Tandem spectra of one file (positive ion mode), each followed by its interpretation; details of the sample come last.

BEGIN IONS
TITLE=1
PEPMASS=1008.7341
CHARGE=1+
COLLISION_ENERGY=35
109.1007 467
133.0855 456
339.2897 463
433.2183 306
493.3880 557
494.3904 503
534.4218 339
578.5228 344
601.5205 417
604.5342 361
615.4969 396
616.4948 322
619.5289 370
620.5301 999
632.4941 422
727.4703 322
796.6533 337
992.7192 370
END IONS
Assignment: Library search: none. No confident formula. By mass alone: 133.0855 C6H13O3+, 109.1007 C8H13+. The spectrum may be mixed. Retention time: 514 s.

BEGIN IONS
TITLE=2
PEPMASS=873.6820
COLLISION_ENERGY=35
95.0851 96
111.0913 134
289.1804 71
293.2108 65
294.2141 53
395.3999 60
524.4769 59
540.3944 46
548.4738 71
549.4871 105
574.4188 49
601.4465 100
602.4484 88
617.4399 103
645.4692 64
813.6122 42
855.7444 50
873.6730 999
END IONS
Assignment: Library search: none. No confident formula. By mass alone: 111.0913 C6H11N2+, 95.0851 C7H11+. Retention time: 515 s.

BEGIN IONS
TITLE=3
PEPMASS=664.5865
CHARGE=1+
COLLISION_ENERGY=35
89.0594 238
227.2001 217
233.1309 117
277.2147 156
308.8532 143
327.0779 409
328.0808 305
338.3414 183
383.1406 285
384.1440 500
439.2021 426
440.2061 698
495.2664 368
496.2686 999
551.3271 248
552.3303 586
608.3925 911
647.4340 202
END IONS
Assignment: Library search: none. No confident formula. By mass alone: 89.0594 C4H9O2+. Retention time: 515 s.

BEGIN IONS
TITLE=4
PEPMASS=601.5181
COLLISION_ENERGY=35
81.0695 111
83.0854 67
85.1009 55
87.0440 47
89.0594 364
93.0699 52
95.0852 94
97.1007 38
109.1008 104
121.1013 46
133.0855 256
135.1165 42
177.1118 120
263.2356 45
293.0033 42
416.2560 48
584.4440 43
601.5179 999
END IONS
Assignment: Ion formula probably C39H69O4+. Retention time: 516 s.
Peak formulas, by exact mass: 81.0695 C6H9+; 83.0854 C6H11+; 85.1009 C6H13+; 87.0440 C4H7O2+; 93.0699 C7H9+; 95.0852 C7H11+; 97.1007 C7H13+; 109.1008 C8H13+; 121.1013 C9H13+; 135.1165 C10H15+; 263.2356 C18H31O+; 601.5179 precursor

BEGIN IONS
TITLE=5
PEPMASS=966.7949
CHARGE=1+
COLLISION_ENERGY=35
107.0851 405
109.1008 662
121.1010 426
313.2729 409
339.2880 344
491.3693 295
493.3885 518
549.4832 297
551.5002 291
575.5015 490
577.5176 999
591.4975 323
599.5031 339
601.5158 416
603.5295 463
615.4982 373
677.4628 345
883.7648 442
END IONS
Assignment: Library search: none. No confident formula. By mass alone: 121.1010 C9H13+, 109.1008 C8H13+, 107.0851 C8H11+. Retention time: 516 s.

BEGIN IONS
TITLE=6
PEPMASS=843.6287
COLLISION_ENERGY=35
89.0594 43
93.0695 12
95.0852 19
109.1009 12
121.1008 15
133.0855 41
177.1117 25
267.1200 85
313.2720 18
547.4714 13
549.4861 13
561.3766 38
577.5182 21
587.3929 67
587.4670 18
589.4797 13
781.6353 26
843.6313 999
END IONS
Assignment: Ion formula probably C49H88NaO9+. The spectrum may be mixed. Retention time: 516 s.
Peak formulas, by exact mass: 93.0695 C7H9+; 95.0852 C7H11+; 109.1009 C8H13+; 121.1008 C9H13+; 267.1200 C12H20NaO5+; 313.2720 C19H37O3+; 547.4714 C35H63O4+; 549.4861 C35H65O4+; 561.3766 C33H53O7+; 577.5182 C37H69O4+; 587.4670 C37H63O5+; 843.6313 precursor

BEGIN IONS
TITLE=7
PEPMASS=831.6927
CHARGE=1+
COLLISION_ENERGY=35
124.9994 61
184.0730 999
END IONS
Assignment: C47H96N2O7P+; most likely C47H95N2O7P as [M+H]+. No structure assigned. Confidence 0.79. Retention time: 516 s.
Peak formulas, by exact mass: 124.9994 C2H6O4P+; 184.0730 C5H15NO4P+

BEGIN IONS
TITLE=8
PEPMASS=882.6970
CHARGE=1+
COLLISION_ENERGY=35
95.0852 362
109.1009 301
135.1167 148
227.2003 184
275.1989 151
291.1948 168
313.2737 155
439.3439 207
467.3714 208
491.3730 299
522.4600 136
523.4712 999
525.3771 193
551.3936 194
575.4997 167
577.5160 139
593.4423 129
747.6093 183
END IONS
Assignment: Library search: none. No confident formula. By mass alone: 135.1167 C10H15+, 109.1009 C8H13+, 95.0852 C7H11+. Retention time: 516 s.

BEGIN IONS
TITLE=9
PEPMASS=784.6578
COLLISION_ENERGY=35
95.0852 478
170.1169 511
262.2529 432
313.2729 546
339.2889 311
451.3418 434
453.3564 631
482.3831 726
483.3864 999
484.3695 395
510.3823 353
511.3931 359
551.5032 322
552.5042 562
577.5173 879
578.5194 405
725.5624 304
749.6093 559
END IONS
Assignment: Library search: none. No confident formula. By mass alone: 170.1169 C9H16NO2+, 95.0852 C7H11+. Retention time: 517 s.

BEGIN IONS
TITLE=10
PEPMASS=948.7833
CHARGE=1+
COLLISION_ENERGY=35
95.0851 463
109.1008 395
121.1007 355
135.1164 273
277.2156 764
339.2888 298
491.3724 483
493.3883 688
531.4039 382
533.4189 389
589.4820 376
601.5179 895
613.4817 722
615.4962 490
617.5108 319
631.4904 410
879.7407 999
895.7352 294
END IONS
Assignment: Ion formula probably C57H106NO9+. Confidence 0.69. Retention time: 517 s.
Peak formulas, by exact mass: 95.0851 C7H11+; 109.1008 C8H13+; 121.1007 C9H13+; 135.1164 C10H15+; 277.2156 C18H29O2+; 339.2888 C21H39O3+; 491.3724 C30H51O5+; 493.3883 C30H53O5+; 531.4039 C33H55O5+; 533.4189 C33H57O5+; 589.4820 C37H65O5+; 601.5179 C39H69O4+; 615.4962 C39H67O5+; 617.5108 C39H69O5+; 631.4904 C39H67O6+; 895.7352 C57H99O7+ (2 H2O + NH3 lost)

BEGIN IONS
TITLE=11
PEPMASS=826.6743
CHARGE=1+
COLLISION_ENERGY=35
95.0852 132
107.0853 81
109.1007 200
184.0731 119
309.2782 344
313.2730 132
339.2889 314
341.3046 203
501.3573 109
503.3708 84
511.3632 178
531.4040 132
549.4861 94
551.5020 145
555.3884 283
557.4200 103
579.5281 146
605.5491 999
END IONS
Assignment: Ion formula probably C48H92NO9+. This ion alone may not settle the call. Confidence 0.60. Retention time: 518 s.
Peak formulas, by exact mass: 95.0852 C7H11+; 107.0853 C8H11+; 109.1007 C8H13+; 184.0731 C9H12O4+•; 309.2782 C20H37O2+; 313.2730 C19H37O3+; 339.2889 C21H39O3+; 341.3046 C21H41O3+; 511.3632 C29H51O7+; 549.4861 C35H65O4+; 551.5020 C35H67O4+; 555.3884 C31H55O8+; 605.5491 C39H73O4+

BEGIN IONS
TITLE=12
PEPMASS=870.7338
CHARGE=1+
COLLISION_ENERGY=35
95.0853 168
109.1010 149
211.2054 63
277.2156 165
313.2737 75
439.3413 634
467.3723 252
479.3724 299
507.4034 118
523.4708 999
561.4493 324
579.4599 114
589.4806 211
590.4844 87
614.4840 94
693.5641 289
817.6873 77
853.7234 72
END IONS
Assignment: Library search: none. No confident formula. By mass alone: 109.1010 C8H13+, 95.0853 C7H11+. Retention time: 519 s.

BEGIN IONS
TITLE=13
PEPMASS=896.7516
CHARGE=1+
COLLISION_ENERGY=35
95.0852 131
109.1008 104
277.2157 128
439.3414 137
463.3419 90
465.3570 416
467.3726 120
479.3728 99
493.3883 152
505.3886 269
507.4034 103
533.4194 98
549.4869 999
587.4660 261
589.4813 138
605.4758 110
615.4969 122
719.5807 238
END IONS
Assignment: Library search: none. No confident formula. By mass alone: 109.1008 C8H13+, 95.0852 C7H11+. Retention time: 519 s.

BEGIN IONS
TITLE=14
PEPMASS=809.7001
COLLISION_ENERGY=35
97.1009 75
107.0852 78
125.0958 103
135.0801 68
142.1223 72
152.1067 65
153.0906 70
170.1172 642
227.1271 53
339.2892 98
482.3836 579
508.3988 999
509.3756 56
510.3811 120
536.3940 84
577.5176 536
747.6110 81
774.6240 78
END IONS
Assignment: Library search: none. No confident formula. By mass alone: 170.1172 C9H16NO2+, 152.1067 C9H14NO+, 142.1223 C8H16NO+, 135.0801 C9H11O+, 125.0958 C8H13O+, 107.0852 C8H11+, 97.1009 C7H13+. The spectrum may be mixed. Retention time: 519 s.

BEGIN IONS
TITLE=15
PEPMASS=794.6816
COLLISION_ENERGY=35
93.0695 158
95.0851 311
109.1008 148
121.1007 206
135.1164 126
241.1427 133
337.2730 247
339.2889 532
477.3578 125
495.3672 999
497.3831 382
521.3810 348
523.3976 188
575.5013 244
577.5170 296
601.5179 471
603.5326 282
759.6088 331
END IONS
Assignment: Ion formula probably C48H92NO7+. The spectrum may be mixed. Retention time: 519 s.
Peak formulas, by exact mass: 93.0695 C7H9+; 95.0851 C7H11+; 109.1008 C8H13+; 121.1007 C9H13+; 135.1164 C10H15+; 241.1427 C13H21O4+; 337.2730 C21H37O3+; 339.2889 C21H39O3+; 495.3672 C29H51O6+; 497.3831 C29H53O6+; 523.3976 C31H55O6+; 575.5013 C37H67O4+; 577.5170 C37H69O4+; 603.5326 C39H71O4+

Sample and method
Mass spectrometer: Obitrap ID-X Tribrid
Run type: pooled QC
Method: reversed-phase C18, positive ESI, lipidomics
Run details: material: Bone
Data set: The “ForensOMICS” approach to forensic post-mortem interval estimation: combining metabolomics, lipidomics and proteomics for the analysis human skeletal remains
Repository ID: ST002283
